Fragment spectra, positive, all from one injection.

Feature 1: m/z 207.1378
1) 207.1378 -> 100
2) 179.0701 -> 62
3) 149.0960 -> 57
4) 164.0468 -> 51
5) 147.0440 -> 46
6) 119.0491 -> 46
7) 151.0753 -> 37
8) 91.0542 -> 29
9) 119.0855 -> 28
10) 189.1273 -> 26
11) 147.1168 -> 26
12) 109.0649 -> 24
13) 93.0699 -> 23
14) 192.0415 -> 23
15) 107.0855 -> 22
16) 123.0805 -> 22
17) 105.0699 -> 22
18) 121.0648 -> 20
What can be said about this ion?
Ion formula C13H19O2+; adduct and structure open. Confidence 0.99. Retention time: 4.2 min.
Fragment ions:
- 207.1378 precursor
- 189.1273 C13H17O+ (H2O lost)
- 151.0753 C9H11O2+ (C4H8 lost)
- 149.0960 C10H13O+ (C3H6O lost)
- 147.1168 C11H15+ (C2H4O2 lost)
- 121.0648 C8H9O+ (C5H10O lost)
- 119.0855 C9H11+ (C4H8O2 lost)
- 119.0491 C8H7O+ (C5H12O lost)
- 109.0649 C7H9O+ (C6H10O lost)
- 107.0855 C8H11+
- 105.0699 C8H9+
- 93.0699 C7H9+
- 91.0542 C7H7+

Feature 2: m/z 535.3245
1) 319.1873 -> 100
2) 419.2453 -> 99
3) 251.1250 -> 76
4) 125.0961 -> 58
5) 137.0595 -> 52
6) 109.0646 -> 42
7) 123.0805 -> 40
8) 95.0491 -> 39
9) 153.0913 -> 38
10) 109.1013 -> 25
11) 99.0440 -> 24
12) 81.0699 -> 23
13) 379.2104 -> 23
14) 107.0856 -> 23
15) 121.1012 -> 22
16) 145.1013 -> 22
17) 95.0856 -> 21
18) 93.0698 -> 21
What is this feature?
Small ions: 153.0913 C9H13O2+, 145.1013 C11H13+, 109.1013 C8H13+, 109.0646 C7H9O+, 107.0856 C8H11+, 99.0440 C5H7O2+, 95.0856 C7H11+, 95.0491 C6H7O+, 93.0698 C7H9+, 81.0699 C6H9+. Retention time: 4.2 min.

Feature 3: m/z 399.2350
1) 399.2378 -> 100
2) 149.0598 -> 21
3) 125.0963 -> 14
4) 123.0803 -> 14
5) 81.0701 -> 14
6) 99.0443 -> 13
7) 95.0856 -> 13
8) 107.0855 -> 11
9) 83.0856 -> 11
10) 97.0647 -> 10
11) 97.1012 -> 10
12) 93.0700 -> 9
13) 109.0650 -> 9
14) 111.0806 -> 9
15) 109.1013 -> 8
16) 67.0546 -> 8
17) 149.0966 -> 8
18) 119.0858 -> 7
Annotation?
Small ions: 119.0858 C9H11+, 111.0806 C7H11O+, 109.1013 C8H13+, 109.0650 C7H9O+, 107.0855 C8H11+, 99.0443 C5H7O2+, 97.1012 C7H13+, 97.0647 C6H9O+, 95.0856 C7H11+, 93.0700 C7H9+, 83.0856 C6H11+, 81.0701 C6H9+, 67.0546 C5H7+. Retention time: 4.2 min.

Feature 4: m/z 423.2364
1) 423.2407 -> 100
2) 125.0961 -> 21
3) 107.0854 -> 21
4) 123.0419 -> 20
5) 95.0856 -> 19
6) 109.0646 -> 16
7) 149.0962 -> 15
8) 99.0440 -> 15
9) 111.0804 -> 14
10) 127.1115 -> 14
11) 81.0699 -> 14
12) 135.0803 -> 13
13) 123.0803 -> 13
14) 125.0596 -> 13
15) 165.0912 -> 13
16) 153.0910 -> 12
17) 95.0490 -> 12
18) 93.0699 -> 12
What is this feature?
Small ions: 165.0912 C10H13O2+, 153.0910 C9H13O2+, 149.0962 C10H13O+, 127.1115 C8H15O+, 125.0596 C7H9O2+, 111.0804 C7H11O+, 109.0646 C7H9O+, 107.0854 C8H11+, 99.0440 C5H7O2+, 95.0856 C7H11+, 95.0490 C6H7O+, 93.0699 C7H9+, 81.0699 C6H9+. Retention time: 4.2 min.

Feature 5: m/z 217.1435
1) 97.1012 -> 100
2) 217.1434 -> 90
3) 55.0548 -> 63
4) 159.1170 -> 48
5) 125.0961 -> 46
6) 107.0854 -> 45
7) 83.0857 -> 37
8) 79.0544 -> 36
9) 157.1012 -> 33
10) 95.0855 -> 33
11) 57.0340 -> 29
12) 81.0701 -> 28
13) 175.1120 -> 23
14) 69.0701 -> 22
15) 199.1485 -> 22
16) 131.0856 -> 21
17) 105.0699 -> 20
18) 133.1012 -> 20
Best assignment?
C11H21O4+; most likely C11H20O4 as [M+H]+. No structure assigned. Confidence 0.89. Retention time: 4.2 min.
Fragment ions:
- 217.1434 precursor
- 133.1012 C10H13+ (CH8O4 lost)
- 131.0856 C10H11+ (CH10O4 lost)
- 107.0854 C8H11+
- 105.0699 C8H9+
- 97.1012 C7H13+
- 95.0855 C7H11+
- 83.0857 C6H11+
- 81.0701 C6H9+
- 79.0544 C6H7+
- 69.0701 C5H9+
- 57.0340 C3H5O+
- 55.0548 C4H7+

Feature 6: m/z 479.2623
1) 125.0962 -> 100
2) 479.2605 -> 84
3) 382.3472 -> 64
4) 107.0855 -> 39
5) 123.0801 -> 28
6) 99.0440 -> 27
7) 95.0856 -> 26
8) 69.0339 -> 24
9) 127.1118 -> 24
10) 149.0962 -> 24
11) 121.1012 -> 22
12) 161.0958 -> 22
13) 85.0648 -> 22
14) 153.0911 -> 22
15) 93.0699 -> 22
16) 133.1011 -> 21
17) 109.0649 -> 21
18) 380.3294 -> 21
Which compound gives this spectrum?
Small ions: 161.0958 C11H13O+, 153.0911 C9H13O2+, 149.0962 C10H13O+, 133.1011 C10H13+, 127.1118 C8H15O+, 109.0649 C7H9O+, 107.0855 C8H11+, 99.0440 C5H7O2+, 95.0856 C7H11+, 93.0699 C7H9+, 85.0648 C5H9O+, 69.0339 C4H5O+. Retention time: 4.2 min.

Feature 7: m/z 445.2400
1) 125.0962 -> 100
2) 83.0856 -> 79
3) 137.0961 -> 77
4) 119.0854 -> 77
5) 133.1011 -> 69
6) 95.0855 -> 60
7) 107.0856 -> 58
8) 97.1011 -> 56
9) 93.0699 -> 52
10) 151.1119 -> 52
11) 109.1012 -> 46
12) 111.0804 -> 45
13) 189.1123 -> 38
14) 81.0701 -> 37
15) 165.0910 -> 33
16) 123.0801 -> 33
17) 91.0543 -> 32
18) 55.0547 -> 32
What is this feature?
Ion formula probably C20H38NaO9+. This ion alone may not settle the call. Confidence 0.86. Retention time: 4.2 min.
Fragment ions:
- 189.1123 C9H17O4+
- 165.0910 C10H13O2+
- 151.1119 C10H15O+
- 137.0961 C9H13O+
- 133.1011 C10H13+
- 119.0854 C9H11+
- 111.0804 C7H11O+
- 109.1012 C8H13+
- 107.0856 C8H11+
- 97.1011 C7H13+
- 95.0855 C7H11+
- 93.0699 C7H9+
- 91.0543 C7H7+
- 83.0856 C6H11+
- 81.0701 C6H9+
- 55.0547 C4H7+

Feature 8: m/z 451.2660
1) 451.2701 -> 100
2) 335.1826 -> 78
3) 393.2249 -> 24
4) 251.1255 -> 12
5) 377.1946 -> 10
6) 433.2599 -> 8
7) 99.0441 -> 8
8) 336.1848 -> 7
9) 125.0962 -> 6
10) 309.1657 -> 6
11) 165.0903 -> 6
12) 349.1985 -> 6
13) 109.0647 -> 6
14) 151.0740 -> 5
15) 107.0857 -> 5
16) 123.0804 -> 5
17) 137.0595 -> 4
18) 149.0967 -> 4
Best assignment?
Small ions: 109.0647 C7H9O+, 107.0857 C8H11+, 99.0441 C5H7O2+. Candidate ion formulas, none certain: C23H40NaO7+ (74% of fragment height). Retention time: 4.2 min.

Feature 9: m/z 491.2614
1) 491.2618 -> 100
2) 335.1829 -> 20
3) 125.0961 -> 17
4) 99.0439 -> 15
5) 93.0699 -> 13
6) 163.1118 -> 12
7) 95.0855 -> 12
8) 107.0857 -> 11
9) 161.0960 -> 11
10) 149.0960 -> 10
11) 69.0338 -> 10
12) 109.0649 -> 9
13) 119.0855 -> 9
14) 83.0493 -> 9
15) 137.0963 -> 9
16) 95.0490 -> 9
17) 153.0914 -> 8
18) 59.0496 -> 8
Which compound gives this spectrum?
Ion formula probably C25H40NaO8+. Confidence 0.59. Retention time: 4.3 min.
Fragment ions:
- 491.2618 precursor
- 335.1829 C17H28NaO5+
- 163.1118 C11H15O+
- 161.0960 C11H13O+
- 153.0914 C9H13O2+
- 149.0960 C10H13O+
- 137.0963 C9H13O+
- 119.0855 C9H11+
- 109.0649 C7H9O+
- 107.0857 C8H11+
- 99.0439 C5H7O2+
- 95.0855 C7H11+
- 95.0490 C6H7O+
- 93.0699 C7H9+
- 83.0493 C5H7O+
- 69.0338 C4H5O+
- 59.0496 C3H7O+

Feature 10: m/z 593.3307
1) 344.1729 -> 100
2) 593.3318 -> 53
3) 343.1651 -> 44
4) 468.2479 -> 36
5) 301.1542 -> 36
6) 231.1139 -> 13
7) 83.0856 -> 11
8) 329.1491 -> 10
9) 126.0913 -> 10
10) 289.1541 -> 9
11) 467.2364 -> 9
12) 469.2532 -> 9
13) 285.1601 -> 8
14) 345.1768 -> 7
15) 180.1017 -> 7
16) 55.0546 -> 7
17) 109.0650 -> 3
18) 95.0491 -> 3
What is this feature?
C33H45N4O6+; most likely C33H44N4O6 as [M+H]+. No structure assigned. Confidence 0.86. Retention time: 4.3 min.
Fragment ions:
- 593.3318 precursor
- 468.2479 C26H34N3O5+
- 344.1729 C19H24N2O4+•
- 343.1651 C19H23N2O4+
- 329.1491 C18H21N2O4+
- 301.1542 C17H21N2O3+
- 289.1541 C16H21N2O3+
- 285.1601 C17H21N2O2+
- 180.1017 C10H14NO2+
- 126.0913 C7H12NO+
- 83.0856 C6H11+
- 55.0546 C4H7+
Ranked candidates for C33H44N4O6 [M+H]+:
- CCC1=C(C)C(Cc2[nH]c(C=C3N=C(CC4NC(=O)C(C)C4CC)C(C)=C3CCC(=O)O)c(CCC(=O)O)c2C)NC1=O (in silico): 0.16
- none of these: 0.84

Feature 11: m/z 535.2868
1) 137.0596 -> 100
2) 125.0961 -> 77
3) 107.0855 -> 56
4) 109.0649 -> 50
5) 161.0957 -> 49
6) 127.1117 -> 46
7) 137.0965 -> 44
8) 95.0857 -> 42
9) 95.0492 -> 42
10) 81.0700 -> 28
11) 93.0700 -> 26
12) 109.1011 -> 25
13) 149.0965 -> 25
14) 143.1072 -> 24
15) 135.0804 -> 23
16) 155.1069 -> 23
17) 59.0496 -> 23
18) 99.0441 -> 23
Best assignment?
Small ions: 161.0957 C11H13O+, 155.1069 C9H15O2+, 149.0965 C10H13O+, 137.0965 C9H13O+, 127.1117 C8H15O+, 109.1011 C8H13+, 109.0649 C7H9O+, 107.0855 C8H11+, 99.0441 C5H7O2+, 95.0857 C7H11+, 95.0492 C6H7O+, 93.0700 C7H9+, 81.0700 C6H9+, 59.0496 C3H7O+. Candidate ion formulas, none certain: C27H44NaO9+ (96% of fragment height). Retention time: 4.3 min.

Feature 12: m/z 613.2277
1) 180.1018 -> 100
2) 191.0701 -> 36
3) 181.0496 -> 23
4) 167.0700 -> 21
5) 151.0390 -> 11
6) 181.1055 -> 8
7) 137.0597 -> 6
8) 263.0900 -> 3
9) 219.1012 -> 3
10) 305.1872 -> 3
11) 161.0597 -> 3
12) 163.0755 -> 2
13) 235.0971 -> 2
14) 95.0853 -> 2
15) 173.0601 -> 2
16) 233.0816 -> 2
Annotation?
Ion formula probably C32H37O12+. Much of the strong signal is not assigned to this ion. Retention time: 4.3 min.

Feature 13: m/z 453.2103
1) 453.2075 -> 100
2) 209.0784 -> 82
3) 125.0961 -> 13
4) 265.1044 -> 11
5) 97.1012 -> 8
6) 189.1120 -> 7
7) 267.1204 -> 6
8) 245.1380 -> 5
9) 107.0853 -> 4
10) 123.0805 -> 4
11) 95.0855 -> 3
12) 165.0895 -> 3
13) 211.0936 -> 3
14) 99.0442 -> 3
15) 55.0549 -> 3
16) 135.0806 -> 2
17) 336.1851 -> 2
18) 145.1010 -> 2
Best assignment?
C21H34NaO9+; most likely C21H34O9 as [M+Na]+. No structure assigned. Confidence 0.89. Retention time: 4.3 min.
Fragment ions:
- 453.2075 precursor
- 267.1204 C12H20NaO5+
- 265.1044 C12H18NaO5+
- 245.1380 C12H21O5+
- 209.0784 C9H14NaO4+
- 189.1120 C9H17O4+
- 107.0853 C8H11+
- 97.1012 C7H13+

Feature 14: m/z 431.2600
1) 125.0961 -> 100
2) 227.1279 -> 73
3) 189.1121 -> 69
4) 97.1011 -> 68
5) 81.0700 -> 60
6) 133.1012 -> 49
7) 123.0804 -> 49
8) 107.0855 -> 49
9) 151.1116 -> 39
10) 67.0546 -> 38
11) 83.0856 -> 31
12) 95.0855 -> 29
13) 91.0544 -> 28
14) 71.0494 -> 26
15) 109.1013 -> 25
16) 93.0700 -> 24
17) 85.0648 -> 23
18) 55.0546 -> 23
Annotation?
Small ions: 151.1116 C10H15O+, 133.1012 C10H13+, 109.1013 C8H13+, 107.0855 C8H11+, 97.1011 C7H13+, 95.0855 C7H11+, 93.0700 C7H9+, 91.0544 C7H7+, 85.0648 C5H9O+, 83.0856 C6H11+, 81.0700 C6H9+, 71.0494 C4H7O+, 67.0546 C5H7+, 55.0546 C4H7+. Possible markers: 91.0544 (benzyl or tropylium). Retention time: 4.3 min.

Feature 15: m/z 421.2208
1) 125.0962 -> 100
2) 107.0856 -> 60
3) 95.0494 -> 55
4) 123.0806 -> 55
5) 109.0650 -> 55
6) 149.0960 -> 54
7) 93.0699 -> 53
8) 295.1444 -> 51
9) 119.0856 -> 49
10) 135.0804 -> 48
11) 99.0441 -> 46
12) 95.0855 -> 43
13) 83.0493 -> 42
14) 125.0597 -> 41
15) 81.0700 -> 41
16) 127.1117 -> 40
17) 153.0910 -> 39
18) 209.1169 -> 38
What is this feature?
Small ions: 153.0910 C9H13O2+, 149.0960 C10H13O+, 127.1117 C8H15O+, 125.0597 C7H9O2+, 119.0856 C9H11+, 109.0650 C7H9O+, 107.0856 C8H11+, 99.0441 C5H7O2+, 95.0855 C7H11+, 95.0494 C6H7O+, 93.0699 C7H9+, 83.0493 C5H7O+, 81.0700 C6H9+. Candidate ion formulas, none certain: C23H33O7+ (95% of fragment height). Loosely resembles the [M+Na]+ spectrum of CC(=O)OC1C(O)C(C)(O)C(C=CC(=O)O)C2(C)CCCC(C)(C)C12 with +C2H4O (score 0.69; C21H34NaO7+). Retention time: 4.3 min.

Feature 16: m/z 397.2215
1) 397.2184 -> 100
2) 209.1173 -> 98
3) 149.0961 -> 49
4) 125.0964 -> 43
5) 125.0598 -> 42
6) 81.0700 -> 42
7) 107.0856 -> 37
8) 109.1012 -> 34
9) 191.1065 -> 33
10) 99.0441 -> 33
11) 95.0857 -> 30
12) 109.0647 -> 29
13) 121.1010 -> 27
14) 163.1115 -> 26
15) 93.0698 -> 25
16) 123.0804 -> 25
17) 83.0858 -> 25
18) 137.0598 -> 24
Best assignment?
Candidate ion formulas, none certain: C21H33O7+ (100% of fragment height). If C21H33O7+: fragments: 209.1173 C12H17O3+, 191.1065 C12H15O2+, 163.1115 C11H15O+, 149.0961 C10H13O+, 137.0598 C8H9O2+, 125.0598 C7H9O2+, 109.1012 C8H13+, 109.0647 C7H9O+, 107.0856 C8H11+, 99.0441 C5H7O2+, 95.0857 C7H11+, 93.0698 C7H9+, 83.0858 C6H11+, 81.0700 C6H9+. Retention time: 4.3 min.

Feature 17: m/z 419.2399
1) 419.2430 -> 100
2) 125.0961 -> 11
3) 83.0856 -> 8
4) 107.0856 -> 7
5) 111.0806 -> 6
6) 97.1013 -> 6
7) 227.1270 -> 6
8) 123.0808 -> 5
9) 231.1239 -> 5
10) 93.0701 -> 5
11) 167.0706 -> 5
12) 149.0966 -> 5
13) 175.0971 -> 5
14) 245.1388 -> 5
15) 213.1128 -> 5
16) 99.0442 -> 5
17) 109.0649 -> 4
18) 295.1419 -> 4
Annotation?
Small ions: 167.0706 C9H11O3+, 111.0806 C7H11O+, 109.0649 C7H9O+, 107.0856 C8H11+, 99.0442 C5H7O2+, 97.1013 C7H13+, 93.0701 C7H9+, 83.0856 C6H11+. Retention time: 4.3 min.

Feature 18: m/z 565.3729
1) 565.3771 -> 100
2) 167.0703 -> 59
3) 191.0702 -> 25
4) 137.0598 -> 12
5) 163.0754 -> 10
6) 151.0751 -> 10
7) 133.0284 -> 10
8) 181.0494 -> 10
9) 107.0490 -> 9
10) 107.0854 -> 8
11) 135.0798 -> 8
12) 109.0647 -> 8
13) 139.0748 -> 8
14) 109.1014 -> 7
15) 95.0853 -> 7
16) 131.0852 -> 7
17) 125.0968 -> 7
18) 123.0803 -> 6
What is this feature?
Candidate ion formulas, none certain: C32H53O8+ (83% of fragment height). Top candidate: [M+H]+ of C32H52O8. If C32H53O8+: main product ions: 191.0702 C11H11O3+, 181.0494 C9H9O4+, 167.0703 C9H11O3+, 163.0754 C10H11O2+, 151.0751 C9H11O2+, 139.0748 C8H11O2+, 137.0598 C8H9O2+, 133.0284 C8H5O2+, 131.0852 C10H11+, 109.1014 C8H13+, 109.0647 C7H9O+, 107.0854 C8H11+, 107.0490 C7H7O+, 95.0853 C7H11+. Retention time: 4.3 min.

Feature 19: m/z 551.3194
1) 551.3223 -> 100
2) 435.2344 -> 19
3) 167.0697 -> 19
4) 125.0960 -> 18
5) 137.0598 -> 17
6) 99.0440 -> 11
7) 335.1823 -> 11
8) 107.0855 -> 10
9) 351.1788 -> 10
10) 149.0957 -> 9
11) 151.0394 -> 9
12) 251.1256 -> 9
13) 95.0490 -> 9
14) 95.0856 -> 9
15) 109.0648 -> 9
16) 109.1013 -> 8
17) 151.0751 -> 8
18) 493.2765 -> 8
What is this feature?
Small ions: 149.0957 C10H13O+, 137.0598 C8H9O2+, 109.1013 C8H13+, 109.0648 C7H9O+, 107.0855 C8H11+, 99.0440 C5H7O2+, 95.0856 C7H11+, 95.0490 C6H7O+. Retention time: 4.3 min.

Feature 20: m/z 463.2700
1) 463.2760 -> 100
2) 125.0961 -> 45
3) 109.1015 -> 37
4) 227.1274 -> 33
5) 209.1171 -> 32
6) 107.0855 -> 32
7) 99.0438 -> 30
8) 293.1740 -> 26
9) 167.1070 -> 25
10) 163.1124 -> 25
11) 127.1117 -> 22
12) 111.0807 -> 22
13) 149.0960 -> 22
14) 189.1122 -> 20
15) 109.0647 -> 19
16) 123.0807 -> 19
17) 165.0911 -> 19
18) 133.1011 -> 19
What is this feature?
Small ions: 167.1070 C10H15O2+, 165.0911 C10H13O2+, 149.0960 C10H13O+, 133.1011 C10H13+, 127.1117 C8H15O+, 111.0807 C7H11O+, 109.1015 C8H13+, 109.0647 C7H9O+, 107.0855 C8H11+, 99.0438 C5H7O2+. Retention time: 4.3 min.

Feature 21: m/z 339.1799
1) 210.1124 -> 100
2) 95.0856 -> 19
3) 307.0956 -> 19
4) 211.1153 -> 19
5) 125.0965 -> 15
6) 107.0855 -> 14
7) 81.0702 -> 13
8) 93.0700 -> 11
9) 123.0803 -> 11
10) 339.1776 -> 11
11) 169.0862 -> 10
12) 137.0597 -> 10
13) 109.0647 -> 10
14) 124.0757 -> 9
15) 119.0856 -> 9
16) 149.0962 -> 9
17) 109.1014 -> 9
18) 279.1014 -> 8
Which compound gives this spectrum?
Ion formula probably C18H27O6+. This ion alone may not settle the call. Retention time: 4.4 min.

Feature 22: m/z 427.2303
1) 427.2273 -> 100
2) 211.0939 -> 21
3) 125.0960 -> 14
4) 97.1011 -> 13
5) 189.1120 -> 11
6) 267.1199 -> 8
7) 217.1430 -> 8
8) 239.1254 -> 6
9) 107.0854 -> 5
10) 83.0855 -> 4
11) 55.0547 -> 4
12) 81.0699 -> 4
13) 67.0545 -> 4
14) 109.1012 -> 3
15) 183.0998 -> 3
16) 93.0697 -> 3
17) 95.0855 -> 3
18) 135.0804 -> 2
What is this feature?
Small ions: 109.1012 C8H13+, 107.0854 C8H11+, 97.1011 C7H13+, 95.0855 C7H11+, 93.0697 C7H9+, 83.0855 C6H11+, 81.0699 C6H9+, 67.0545 C5H7+, 55.0547 C4H7+. Retention time: 4.4 min.

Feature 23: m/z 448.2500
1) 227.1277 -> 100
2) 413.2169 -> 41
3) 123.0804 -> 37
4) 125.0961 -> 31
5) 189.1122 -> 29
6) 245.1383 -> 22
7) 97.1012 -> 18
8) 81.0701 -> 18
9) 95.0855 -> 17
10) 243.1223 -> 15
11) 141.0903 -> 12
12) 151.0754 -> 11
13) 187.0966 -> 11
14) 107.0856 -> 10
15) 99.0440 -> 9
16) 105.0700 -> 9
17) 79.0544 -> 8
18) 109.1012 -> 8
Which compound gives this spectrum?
Small ions: 151.0754 C9H11O2+, 109.1012 C8H13+, 107.0856 C8H11+, 105.0700 C8H9+, 99.0440 C5H7O2+, 97.1012 C7H13+, 95.0855 C7H11+, 81.0701 C6H9+, 79.0544 C6H7+. Retention time: 4.4 min.

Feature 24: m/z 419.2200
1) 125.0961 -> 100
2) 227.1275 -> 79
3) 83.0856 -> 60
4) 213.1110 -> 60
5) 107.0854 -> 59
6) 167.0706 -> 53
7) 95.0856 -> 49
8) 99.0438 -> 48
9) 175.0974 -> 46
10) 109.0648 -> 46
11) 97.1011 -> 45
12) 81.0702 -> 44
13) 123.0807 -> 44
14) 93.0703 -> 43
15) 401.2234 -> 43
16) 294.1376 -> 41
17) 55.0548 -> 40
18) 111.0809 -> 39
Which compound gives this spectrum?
Small ions: 167.0706 C9H11O3+, 111.0809 C7H11O+, 109.0648 C7H9O+, 107.0854 C8H11+, 99.0438 C5H7O2+, 97.1011 C7H13+, 95.0856 C7H11+, 93.0703 C7H9+, 83.0856 C6H11+, 81.0702 C6H9+. Candidate ion formulas, none certain: C22H32ClN4O2+ (87% of fragment height). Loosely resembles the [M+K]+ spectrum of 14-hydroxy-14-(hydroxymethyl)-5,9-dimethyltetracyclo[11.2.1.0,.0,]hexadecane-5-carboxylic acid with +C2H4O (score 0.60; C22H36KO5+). Retention time: 4.4 min.

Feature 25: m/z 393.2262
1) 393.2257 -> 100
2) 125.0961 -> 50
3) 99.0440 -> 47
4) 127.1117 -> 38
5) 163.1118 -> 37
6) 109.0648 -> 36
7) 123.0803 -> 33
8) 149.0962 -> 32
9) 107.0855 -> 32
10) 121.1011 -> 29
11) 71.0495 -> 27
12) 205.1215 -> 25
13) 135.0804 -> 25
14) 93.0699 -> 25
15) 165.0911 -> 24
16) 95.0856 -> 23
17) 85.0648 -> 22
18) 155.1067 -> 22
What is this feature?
Ion formula probably C20H34NaO6+. Confidence 0.78. Retention time: 4.4 min.
Fragment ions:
- 393.2257 precursor
- 205.1215 C13H17O2+
- 165.0911 C10H13O2+
- 163.1118 C11H15O+
- 155.1067 C9H15O2+
- 149.0962 C10H13O+
- 127.1117 C8H15O+
- 109.0648 C7H9O+
- 107.0855 C8H11+
- 99.0440 C5H7O2+
- 95.0856 C7H11+
- 93.0699 C7H9+
- 85.0648 C5H9O+
- 71.0495 C4H7O+

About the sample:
Sample origin: Homo sapiens
Instrument: Q Exactive
Preparation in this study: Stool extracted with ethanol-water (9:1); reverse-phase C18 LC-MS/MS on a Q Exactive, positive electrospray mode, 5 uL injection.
Sample: material: stool; treatment: sleep restriction/sleep loss; time: visit 2; extract: ethanol-water (9:1); method: C18 reverse phase, positive mode, Q Exactive
Dataset: ONR Primary - Stool
Repository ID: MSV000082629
